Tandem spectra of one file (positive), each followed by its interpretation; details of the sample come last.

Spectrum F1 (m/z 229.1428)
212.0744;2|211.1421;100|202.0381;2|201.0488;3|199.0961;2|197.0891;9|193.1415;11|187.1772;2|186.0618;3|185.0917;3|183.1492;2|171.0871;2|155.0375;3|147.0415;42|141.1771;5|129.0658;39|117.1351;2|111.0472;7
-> Best ion formula, uncertain: C12H21O4+. This scan alone may not settle the call. Much of the strong signal is not assigned to this ion. tR 10.3 min.

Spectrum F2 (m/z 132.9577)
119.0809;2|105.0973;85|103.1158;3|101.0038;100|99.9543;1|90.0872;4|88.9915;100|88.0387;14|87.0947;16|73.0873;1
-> Likely inorganic or metal-containing ion. This scan alone may not settle the call. tR 10.3 min.

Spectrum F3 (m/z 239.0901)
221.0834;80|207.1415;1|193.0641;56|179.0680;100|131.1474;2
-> Best ion formula, uncertain: C12H15O5+. This scan alone may not settle the call. Much of the strong signal is not assigned to this ion. tR 10.3 min.

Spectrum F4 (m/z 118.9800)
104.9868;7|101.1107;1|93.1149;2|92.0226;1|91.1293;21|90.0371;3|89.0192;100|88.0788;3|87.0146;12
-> Likely inorganic or metal-containing ion. This scan alone may not settle the call. tR 10.3 min.

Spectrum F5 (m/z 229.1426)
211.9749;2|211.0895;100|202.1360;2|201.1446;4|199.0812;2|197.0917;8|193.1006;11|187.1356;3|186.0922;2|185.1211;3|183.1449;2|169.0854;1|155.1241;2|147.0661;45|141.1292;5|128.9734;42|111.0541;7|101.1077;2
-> Best ion formula, uncertain: C12H21O4+. This scan alone may not settle the call. Much of the strong signal is not assigned to this ion. tR 10.3 min.

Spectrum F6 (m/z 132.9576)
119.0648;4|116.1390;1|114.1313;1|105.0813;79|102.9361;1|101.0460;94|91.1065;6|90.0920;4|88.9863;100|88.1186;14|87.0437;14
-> Likely inorganic or metal-containing ion. This scan alone may not settle the call. tR 10.3 min.

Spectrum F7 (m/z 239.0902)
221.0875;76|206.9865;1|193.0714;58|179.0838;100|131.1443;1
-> Best ion formula, uncertain: C12H15O5+. This scan alone may not settle the call. Much of the strong signal is not assigned to this ion. tR 10.3 min.

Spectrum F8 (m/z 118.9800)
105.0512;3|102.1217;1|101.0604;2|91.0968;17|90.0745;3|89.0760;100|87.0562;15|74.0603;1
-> Likely inorganic or metal-containing ion. This scan alone may not settle the call. tR 10.3 min.

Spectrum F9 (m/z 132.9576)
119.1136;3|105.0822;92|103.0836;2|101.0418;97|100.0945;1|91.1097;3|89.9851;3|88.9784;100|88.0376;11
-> Likely inorganic or metal-containing ion. This scan alone may not settle the call. tR 10.3 min.

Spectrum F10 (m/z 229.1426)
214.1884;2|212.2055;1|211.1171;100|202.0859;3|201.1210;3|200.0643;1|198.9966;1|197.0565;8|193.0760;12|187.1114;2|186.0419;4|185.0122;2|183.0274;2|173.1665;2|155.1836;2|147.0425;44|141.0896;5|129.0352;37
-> Best ion formula, uncertain: C12H21O4+. This scan alone may not settle the call. Much of the strong signal is not assigned to this ion. tR 10.3 min.

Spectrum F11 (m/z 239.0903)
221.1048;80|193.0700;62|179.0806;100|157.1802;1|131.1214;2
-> Best ion formula, uncertain: C12H15O5+. This scan alone may not settle the call. Much of the strong signal is not assigned to this ion. tR 10.3 min.

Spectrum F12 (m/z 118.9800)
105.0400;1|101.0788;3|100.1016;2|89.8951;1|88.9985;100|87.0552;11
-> Likely inorganic or metal-containing ion. This scan alone may not settle the call. tR 10.3 min.

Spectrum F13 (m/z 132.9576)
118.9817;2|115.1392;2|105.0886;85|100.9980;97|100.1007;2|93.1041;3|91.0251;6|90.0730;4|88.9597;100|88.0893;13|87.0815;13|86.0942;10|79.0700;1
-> Likely inorganic or metal-containing ion. This scan alone may not settle the call. tR 10.3 min.

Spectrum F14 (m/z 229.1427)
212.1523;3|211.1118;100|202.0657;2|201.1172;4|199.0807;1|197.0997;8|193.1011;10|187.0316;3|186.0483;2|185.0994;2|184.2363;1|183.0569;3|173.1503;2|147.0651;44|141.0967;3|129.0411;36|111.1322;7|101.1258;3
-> Best ion formula, uncertain: C12H21O4+. This scan alone may not settle the call. Much of the strong signal is not assigned to this ion. tR 10.3 min.

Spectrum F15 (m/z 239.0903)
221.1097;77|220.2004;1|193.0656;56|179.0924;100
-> Best ion formula, uncertain: C12H15O5+. This scan alone may not settle the call. Much of the strong signal is not assigned to this ion. tR 10.3 min.

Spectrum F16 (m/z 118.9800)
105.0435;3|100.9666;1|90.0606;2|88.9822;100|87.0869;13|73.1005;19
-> Likely inorganic or metal-containing ion. This scan alone may not settle the call. tR 10.3 min.

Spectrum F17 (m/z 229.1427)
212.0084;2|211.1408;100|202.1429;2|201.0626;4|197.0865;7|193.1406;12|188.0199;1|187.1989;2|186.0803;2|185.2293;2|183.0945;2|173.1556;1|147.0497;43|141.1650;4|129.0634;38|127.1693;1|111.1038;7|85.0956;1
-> Best ion formula, uncertain: C12H21O4+. This scan alone may not settle the call. Much of the strong signal is not assigned to this ion. tR 10.3 min.

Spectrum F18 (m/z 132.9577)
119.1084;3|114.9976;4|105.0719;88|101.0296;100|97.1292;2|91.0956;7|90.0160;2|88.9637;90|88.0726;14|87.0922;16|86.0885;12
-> Likely inorganic or metal-containing ion. This scan alone may not settle the call. tR 10.3 min.

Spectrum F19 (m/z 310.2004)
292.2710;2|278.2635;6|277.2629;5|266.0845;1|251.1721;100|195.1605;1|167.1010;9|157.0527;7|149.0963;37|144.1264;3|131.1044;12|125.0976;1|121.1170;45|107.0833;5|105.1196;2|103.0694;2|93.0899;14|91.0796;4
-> Best ion formula, uncertain: C15H29NNaO4+. This ion alone may not settle the call. Much of the strong signal is not assigned to this ion. tR 10.3 min.

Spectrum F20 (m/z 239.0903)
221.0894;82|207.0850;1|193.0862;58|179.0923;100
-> Best ion formula, uncertain: C12H15O5+. This scan alone may not settle the call. tR 10.3 min.

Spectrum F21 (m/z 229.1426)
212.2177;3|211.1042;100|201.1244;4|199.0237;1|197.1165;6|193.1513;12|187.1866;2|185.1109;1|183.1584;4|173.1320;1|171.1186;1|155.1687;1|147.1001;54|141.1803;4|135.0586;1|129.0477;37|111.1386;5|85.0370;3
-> Best ion formula, uncertain: C12H21O4+. This scan alone may not settle the call. Much of the strong signal is not assigned to this ion. tR 10.3 min.

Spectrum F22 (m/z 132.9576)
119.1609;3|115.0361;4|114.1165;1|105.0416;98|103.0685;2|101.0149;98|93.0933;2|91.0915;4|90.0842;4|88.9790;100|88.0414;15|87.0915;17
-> Likely inorganic or metal-containing ion. This scan alone may not settle the call. tR 10.3 min.

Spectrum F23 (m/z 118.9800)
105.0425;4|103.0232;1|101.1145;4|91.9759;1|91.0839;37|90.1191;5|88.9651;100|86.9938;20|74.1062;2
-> Likely inorganic or metal-containing ion. This scan alone may not settle the call. tR 10.3 min.

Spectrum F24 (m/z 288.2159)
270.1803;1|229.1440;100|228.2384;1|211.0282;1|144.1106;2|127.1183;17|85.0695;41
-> Best ion formula, uncertain: C15H30NO4+. tR 10.4 min.
Peaks: 229.1440 C12H21O4+ loss of C3H9N

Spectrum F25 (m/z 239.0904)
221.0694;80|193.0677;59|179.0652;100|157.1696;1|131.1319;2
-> Best ion formula, uncertain: C12H15O5+. This scan alone may not settle the call. Much of the strong signal is not assigned to this ion. tR 10.4 min.

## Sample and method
Acquired on: LTQ Orbitrap Velos (Thermo Scientific)
Sample: run type: pooled QC
Data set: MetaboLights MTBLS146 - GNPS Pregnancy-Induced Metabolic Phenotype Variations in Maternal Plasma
